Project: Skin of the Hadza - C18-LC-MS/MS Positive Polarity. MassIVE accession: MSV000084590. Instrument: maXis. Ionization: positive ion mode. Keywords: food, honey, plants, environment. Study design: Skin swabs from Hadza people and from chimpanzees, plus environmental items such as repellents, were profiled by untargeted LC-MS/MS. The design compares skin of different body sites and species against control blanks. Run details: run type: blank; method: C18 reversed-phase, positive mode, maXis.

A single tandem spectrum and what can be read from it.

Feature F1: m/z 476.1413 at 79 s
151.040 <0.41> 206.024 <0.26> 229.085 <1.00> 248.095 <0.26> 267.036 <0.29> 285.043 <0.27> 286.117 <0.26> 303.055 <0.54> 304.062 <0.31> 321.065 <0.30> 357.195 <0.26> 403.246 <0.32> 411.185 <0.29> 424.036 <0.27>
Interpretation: No confident match or formula.
